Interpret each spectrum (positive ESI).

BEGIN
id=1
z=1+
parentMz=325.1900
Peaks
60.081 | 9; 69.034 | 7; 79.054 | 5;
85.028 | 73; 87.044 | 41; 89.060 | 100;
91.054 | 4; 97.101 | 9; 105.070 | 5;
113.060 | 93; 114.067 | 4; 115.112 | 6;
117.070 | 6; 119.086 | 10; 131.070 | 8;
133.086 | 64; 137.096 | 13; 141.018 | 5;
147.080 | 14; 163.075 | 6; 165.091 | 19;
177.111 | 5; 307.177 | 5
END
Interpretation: Tentative formulas, best first: C12H29N4O4S+ (score 0.61, explains 97%). Top candidate: [M+H]+ of C12H28N4O4S. Under C12H29N4O4S+: main product ions: 177.111 C8H17O4+, 165.091 C10H13O2+, 163.075 C10H11O2+, 147.080 C10H11O+, 141.018 C6H5O4+, 137.096 C9H13O+, 133.086 C6H13O3+, 131.070 C6H11O3+, 119.086 C9H11+, 117.070 C9H9+, 115.112 C7H15O+, 114.067 C4H8N3O+, 113.060 C6H9O2+, 105.070 C8H9+, 97.101 C7H13+, 91.054 C7H7+, 89.060 C4H9O2+, 87.044 C4H7O2+, 85.028 C4H5O2+, 79.054 C6H7+, 69.034 C4H5O+, 60.081 C3H10N+. Eluted at 149 s.

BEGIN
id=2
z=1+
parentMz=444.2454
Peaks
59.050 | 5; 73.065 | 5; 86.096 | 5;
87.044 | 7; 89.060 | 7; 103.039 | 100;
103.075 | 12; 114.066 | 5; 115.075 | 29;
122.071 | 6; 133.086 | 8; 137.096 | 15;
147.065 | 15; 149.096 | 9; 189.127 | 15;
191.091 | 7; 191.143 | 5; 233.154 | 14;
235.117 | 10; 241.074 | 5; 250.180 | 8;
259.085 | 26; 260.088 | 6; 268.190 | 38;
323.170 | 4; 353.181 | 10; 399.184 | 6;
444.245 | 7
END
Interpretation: Tentative composition C18H38NO11+. Eluted at 150 s.
Annotated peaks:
m/z 444.245 precursor
m/z 399.184 C16H31O11+
m/z 353.181 C15H29O9+
m/z 323.170 C14H27O8+
m/z 268.190 C15H26NO3+
m/z 250.180 C15H24NO2+
m/z 235.117 C10H19O6+
m/z 233.154 C15H21O2+
m/z 191.143 C13H19O+
m/z 191.091 C8H15O5+
m/z 189.127 C13H17O+
m/z 149.096 C10H13O+
m/z 147.065 C6H11O4+
m/z 137.096 C9H13O+
m/z 133.086 C6H13O3+
m/z 115.075 C6H11O2+
m/z 103.075 C5H11O2+
m/z 103.039 C4H7O3+
m/z 89.060 C4H9O2+
m/z 87.044 C4H7O2+
m/z 73.065 C4H9O+
m/z 59.050 C3H7O+

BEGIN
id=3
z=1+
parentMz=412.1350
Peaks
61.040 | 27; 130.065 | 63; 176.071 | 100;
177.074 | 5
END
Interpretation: Tentative formulas, best first: C17H22N3O9+ (score 0.87, explains 100%). Top candidate: [M+H]+ of C17H21N3O9. Under C17H22N3O9+: fragments: 176.071 C10H10NO2+, 130.065 C9H8N+. Eluted at 150 s.

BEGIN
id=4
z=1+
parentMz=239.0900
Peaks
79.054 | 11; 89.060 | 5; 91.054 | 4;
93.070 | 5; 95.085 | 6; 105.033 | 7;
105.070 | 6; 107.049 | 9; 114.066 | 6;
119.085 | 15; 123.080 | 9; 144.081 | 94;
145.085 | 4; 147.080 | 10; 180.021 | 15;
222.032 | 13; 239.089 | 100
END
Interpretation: Tentative composition C10H16NaO5+. A better scan would help confirm this. Eluted at 150 s.

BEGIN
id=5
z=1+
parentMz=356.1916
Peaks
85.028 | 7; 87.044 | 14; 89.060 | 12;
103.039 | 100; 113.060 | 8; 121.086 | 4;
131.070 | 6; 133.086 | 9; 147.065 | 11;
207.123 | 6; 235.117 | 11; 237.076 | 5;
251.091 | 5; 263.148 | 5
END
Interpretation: Likely magnesium adduct ion: MgC16H30NO6+. Eluted at 150 s.

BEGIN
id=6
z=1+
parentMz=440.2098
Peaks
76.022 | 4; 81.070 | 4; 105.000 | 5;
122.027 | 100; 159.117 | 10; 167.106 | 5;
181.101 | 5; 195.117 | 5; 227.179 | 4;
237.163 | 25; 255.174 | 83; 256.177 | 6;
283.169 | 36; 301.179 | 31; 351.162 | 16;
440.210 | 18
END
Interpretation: Tentative composition C16H35NNaO11+. This ion alone may not settle the call. Some main peaks are unassigned, so the spectrum may be mixed. Eluted at 150 s.

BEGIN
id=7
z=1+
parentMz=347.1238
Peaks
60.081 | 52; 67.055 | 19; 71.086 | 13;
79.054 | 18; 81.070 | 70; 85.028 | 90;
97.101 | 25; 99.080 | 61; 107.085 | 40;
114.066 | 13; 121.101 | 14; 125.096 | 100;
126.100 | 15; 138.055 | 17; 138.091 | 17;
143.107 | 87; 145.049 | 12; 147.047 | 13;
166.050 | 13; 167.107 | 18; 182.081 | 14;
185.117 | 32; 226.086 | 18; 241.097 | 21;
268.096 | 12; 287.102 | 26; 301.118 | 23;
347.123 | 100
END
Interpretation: Tentative formulas, best first: C17H19N2O6+ (score 0.90, explains 97%). Top candidate: [M+H]+ of C17H18N2O6. Under C17H19N2O6+: fragments: 301.118 C16H17N2O4+, 287.102 C15H15N2O4+, 268.096 C16H14NO3+, 241.097 C14H13N2O2+, 226.086 C14H12NO2+, 182.081 C9H12NO3+, 167.107 C10H15O2+, 166.050 C8H8NO3+, 145.049 C6H9O4+, 138.091 C8H12NO+, 138.055 C7H8NO2+, 125.096 C8H13O+, 121.101 C9H13+, 107.085 C8H11+, 99.080 C6H11O+, 97.101 C7H13+, 85.028 C4H5O2+, 81.070 C6H9+, 79.054 C6H7+, 71.086 C5H11+, 67.055 C5H7+, 60.081 C3H10N+. Mass differences fit CH2O2 to 301.118, C2H4O2 to 287.102. Eluted at 151 s.

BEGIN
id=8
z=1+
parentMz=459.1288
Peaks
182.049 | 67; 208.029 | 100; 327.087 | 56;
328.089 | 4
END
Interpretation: Likely CSc1nc(NC(=O)NC(C(=O)O)C(C)O)c2ncn(C3OC(CO)C(O)C3O)c2n1 (C16H22N6O8S, [M+H]+). Likely class: Purine nucleosides. Eluted at 151 s.
Chance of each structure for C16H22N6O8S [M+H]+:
CSc1nc(NC(=O)NC(C(=O)O)C(C)O)c2ncn(C3OC(CO)C(O)C3O)c2n1 0.74
something else 0.26
Annotated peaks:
m/z 327.087 C11H15N6O4S+ (*n1cnc2c(NC(=O)NC(C(=O)O)C(C)O)nc(SC)nc21)
m/z 208.029 C7H6N5OS+
m/z 182.049 C6H8N5S+

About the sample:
Organism or sample type: Homo sapiens
MS platform: Q Exactive
Preparation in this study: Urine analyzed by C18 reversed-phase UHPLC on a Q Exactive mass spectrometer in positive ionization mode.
Method: C18 RP-UHPLC positive mode, Q Exactive
Material: urine
Clinical group: type 1 diabetes
Title: SEED Grants - - Urine
